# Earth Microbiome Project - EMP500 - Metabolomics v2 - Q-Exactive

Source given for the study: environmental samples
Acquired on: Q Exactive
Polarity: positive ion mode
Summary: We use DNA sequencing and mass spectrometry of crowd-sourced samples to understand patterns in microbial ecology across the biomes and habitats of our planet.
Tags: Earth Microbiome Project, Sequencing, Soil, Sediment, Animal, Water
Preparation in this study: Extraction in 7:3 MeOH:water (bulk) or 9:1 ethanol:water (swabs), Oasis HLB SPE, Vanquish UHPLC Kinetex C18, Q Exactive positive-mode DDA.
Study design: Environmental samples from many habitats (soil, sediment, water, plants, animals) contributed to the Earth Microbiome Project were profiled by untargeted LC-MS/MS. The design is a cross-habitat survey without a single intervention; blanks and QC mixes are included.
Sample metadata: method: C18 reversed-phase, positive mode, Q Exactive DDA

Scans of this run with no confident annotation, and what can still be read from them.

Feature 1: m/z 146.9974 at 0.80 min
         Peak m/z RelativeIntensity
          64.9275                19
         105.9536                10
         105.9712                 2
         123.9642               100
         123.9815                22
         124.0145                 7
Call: Likely inorganic or metal-containing ion.

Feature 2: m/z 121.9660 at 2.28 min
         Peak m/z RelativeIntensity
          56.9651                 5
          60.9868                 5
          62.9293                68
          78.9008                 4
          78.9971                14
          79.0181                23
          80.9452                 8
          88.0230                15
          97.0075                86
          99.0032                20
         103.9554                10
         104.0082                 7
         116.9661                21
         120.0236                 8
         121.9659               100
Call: Mass differences fit H2O to 103.9554.

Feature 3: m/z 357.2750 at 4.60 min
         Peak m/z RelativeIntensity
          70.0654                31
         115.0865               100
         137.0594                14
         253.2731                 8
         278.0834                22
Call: Tentative composition C19H37N2O4+. A better scan would help confirm this.
Peaks: 137.0594 = C8H9O2+ | 115.0865 = C5H11N2O+ | 70.0654 = C4H8N+

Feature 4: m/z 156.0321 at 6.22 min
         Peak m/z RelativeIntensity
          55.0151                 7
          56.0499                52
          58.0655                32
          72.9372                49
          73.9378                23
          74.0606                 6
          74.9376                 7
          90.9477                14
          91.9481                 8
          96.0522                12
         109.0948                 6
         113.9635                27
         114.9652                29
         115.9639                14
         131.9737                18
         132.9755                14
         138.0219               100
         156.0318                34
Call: Likely formula C3H9NO4S ([M+H]+, ion C3H10NO4S+).

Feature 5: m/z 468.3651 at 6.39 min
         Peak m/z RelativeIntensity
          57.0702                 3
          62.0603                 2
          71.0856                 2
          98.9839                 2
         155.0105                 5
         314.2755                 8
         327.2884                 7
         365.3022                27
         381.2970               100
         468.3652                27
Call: Ranked ion formulas (unconfirmed): C25H51NNaO5+ (78% of fragment height).

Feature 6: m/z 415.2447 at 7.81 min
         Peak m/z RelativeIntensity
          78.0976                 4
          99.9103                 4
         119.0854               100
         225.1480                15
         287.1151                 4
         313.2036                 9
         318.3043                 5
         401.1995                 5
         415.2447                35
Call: Tentative composition C23H36NaO5+. This ion alone may not settle the call.
Peaks: 415.2447 = precursor | 225.1480 = C13H21O3+ | 119.0854 = C9H11+

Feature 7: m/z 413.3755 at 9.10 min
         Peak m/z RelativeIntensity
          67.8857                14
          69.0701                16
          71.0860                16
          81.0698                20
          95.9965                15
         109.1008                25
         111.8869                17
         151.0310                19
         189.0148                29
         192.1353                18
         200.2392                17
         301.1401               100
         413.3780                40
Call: Tentative composition C29H49O+. A better scan would help confirm this.
